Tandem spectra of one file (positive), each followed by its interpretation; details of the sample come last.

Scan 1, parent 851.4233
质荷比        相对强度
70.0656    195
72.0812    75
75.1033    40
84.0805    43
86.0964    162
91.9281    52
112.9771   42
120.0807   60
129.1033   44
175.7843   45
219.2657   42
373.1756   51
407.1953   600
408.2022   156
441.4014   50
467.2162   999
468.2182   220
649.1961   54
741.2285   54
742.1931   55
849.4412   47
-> Small ions: 120.0807 C8H10N+, 86.0964 C5H12N+, 72.0812 C4H10N+, 70.0656 C4H8N+. Commonly read as 86.0964 (leucine or isoleucine immonium), 70.0656 (proline immonium), though other structures fit. RT = 2.9 min

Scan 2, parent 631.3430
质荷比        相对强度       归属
81.0699    470        C6H9+
85.0283    209        C4H5O2+
93.0700    290        C7H9+
95.0855    606        C7H11+
105.0699   346        C8H9+
107.0854   400        C8H11+
109.1013   463        C8H13+
119.0854   649        C9H11+
121.1011   240        C9H13+
131.0854   308        C10H11+
133.1013   508        C10H13+
135.1167   485        C10H15+
140.0679   134
145.1010   529        C11H13+
147.1168   499        C11H15+
149.0961   999        C10H13O+
149.1322   135        C11H17+
159.1169   904        C12H15+
161.1325   814        C12H17+
163.1478   214        C12H19+
171.1166   311        C13H15+
173.1327   651        C13H17+
175.1479   663        C13H19+
185.1327   250        C14H17+
187.1481   586        C14H19+
189.1639   137        C14H21+
191.1432   136        C13H19O+
193.1582   201        C13H21O+
199.1479   301        C15H19+
203.1428   145        C14H19O+
217.1592   304        C15H21O+
355.2628   634        C24H35O2+
373.2751   254        C24H37O3+
429.2298   519        C25H33O6+
447.2412   696
465.2528   219
-> Best ion formula, uncertain: C35H51O10+. RT = 4.0 min

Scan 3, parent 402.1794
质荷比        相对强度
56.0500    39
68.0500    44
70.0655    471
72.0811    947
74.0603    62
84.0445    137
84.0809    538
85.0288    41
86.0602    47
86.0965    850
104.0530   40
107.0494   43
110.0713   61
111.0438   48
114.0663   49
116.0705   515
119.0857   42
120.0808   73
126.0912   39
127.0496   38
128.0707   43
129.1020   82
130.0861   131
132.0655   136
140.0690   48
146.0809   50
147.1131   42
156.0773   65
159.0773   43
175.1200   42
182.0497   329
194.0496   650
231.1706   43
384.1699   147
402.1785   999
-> Mass differences fit H2O to 384.1699. Small ions: 146.0809 C6H12NO3+, 132.0655 C5H10NO3+, 120.0808 C8H10N+, 116.0705 C5H10NO2+, 86.0965 C5H12N+, 84.0809 C5H10N+, 84.0445 C4H6NO+, 74.0603 C3H8NO+, 72.0811 C4H10N+, 70.0655 C4H8N+. Commonly read as 86.0965 (leucine or isoleucine immonium), 84.0809 (lysine or pipecolate immonium), 70.0655 (proline immonium), though other structures fit. RT = 1.8 min

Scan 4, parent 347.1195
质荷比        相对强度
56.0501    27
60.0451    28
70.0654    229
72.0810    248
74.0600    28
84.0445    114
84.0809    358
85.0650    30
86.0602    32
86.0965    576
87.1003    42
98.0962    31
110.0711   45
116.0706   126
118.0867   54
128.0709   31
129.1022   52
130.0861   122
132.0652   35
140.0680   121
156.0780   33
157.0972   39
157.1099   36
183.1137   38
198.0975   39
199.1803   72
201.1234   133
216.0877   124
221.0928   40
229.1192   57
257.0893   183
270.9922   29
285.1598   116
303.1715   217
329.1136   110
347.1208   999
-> Formula candidates: C12H19N4O8+ 0.08. Small ions: 132.0652 C5H10NO3+, 118.0867 C5H12NO2+, 116.0706 C5H10NO2+, 98.0962 C6H12N+, 86.0965 C5H12N+, 86.0602 C4H8NO+, 84.0809 C5H10N+, 84.0445 C4H6NO+, 72.0810 C4H10N+, 70.0654 C4H8N+. Commonly read as 86.0965 (leucine or isoleucine immonium), 84.0809 (lysine or pipecolate immonium), 84.0445 (glutamate or glutamine fragment), though other structures fit. RT = 1.5 min

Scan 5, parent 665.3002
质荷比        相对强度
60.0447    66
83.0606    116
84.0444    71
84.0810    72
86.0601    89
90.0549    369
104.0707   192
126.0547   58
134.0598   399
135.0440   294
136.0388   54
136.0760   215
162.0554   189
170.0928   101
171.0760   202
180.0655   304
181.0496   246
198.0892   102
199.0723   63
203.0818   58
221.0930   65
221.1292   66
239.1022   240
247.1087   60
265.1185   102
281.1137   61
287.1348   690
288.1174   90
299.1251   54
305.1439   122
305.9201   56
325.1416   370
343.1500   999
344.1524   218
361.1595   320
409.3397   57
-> Small ions: 171.0760 C7H11N2O3+, 136.0760 C8H10NO+, 104.0707 C4H10NO2+, 90.0549 C3H8NO2+, 86.0601 C4H8NO+, 84.0810 C5H10N+, 84.0444 C4H6NO+, 83.0606 C4H7N2+, 60.0447 C2H6NO+. Commonly read as 136.0760 (tyrosine immonium), though other structures fit. RT = 0.7 min

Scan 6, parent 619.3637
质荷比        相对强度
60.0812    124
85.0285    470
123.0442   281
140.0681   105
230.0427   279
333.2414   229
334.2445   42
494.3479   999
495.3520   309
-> Small ions: 85.0285 C4H5O2+, 60.0812 C3H10N+. Commonly read as 85.0285 (the acylcarnitine marker), though other structures fit. RT = 4.5 min

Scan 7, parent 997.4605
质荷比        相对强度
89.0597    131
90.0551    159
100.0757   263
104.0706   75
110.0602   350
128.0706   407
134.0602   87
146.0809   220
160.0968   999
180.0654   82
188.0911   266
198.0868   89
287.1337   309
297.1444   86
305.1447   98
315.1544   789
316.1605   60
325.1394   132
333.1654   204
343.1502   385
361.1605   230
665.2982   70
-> Small ions: 146.0809 C6H12NO3+, 104.0706 C4H10NO2+, 90.0551 C3H8NO2+, 89.0597 C4H9O2+. RT = 0.7 min

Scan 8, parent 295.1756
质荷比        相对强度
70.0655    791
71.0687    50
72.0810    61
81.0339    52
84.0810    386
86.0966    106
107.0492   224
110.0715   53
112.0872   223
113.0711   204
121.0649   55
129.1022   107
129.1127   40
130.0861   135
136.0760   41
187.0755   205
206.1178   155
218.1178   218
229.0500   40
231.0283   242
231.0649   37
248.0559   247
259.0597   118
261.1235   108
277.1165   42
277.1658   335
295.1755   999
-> Formula candidates: C14H23N4O3+ 0.74. The first would be C14H22N4O3 as [M+H]+. Assuming C14H23N4O3+: peaks explained: 277.1658 C14H21N4O2+, 218.1178 C13H16NO2+, 206.1178 C12H16NO2+, 187.0755 C12H11O2+, 136.0760 C8H10NO+, 130.0861 C6H12NO2+, 129.1127 C5H13N4+, 129.1022 C6H13N2O+, 121.0649 C8H9O+, 113.0711 C5H9N2O+, 112.0872 C5H10N3+, 110.0715 C5H8N3+, 107.0492 C7H7O+, 86.0966 C5H12N+, 84.0810 C5H10N+, 81.0339 C5H5O+, 72.0810 C4H10N+, 70.0655 C4H8N+. Mass differences fit H2O to 277.1658. RT = 0.8 min

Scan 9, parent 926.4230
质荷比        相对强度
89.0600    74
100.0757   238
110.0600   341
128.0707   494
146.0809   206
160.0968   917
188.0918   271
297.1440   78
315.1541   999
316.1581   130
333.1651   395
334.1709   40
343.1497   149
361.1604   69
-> Small ions: 146.0809 C6H12NO3+, 89.0600 C4H9O2+. RT = 0.6 min

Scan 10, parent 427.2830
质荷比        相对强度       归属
70.0655    999        C4H8N+
72.0811    784        C4H10N+
79.0544    54         C6H7+
83.0493    45         C5H7O+
84.0445    58         C4H6NO+
84.0810    243        C5H10N+
86.0965    355        C5H12N+
87.0919    60         C4H11N2+
88.0760    55         C4H10NO+
110.0716   74
116.0709   285        C5H10NO2+
120.0808   778        C8H10N+
128.0705   42         C6H10NO2+
130.0863   61         C6H12NO2+
132.0652   49         C5H10NO3+
136.0756   72         C8H10NO+
140.0695   372
174.0556   79         C10H8NO2+
182.0813   125        C9H12NO3+
215.1399   63         C10H19N2O3+
219.1490   424        C13H19N2O+
229.0864   63         C14H13O3+
247.1437   141
313.1175   137
344.2228   40         C21H30NO3+ (loss of CH9NO3)
355.2410   47
373.2486   162        C22H33N2O3+ (loss of 3 H2O)
391.2592   162        C22H35N2O4+ (loss of 2 H2O)
392.2621   45
409.2713   291        C22H37N2O5+ (loss of H2O)
410.2726   48
427.2800   162        C22H39N2O6+ precursor
-> Best ion formula, uncertain: C22H39N2O6+. RT = 2.2 min

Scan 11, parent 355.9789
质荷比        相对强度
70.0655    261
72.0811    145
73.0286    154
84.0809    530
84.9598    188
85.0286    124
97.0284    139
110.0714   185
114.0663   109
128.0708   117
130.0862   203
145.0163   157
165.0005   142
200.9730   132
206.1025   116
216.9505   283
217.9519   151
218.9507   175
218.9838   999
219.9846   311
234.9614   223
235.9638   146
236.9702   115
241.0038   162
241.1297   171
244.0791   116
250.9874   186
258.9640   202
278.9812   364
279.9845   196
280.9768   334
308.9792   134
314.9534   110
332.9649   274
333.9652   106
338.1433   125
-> Small ions: 85.0286 C4H5O2+, 84.0809 C5H10N+, 73.0286 C3H5O2+, 72.0811 C4H10N+, 70.0655 C4H8N+. Commonly read as 84.0809 (lysine or pipecolate immonium), 70.0655 (proline immonium), though other structures fit. RT = 0.3 min

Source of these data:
Species: Mus musculus
Instrument: Q Exactive
Preparation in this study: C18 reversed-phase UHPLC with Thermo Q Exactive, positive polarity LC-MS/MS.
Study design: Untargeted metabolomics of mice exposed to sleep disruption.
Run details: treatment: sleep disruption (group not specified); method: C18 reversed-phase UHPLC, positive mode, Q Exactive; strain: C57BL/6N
Dataset: ONR MouseStudy
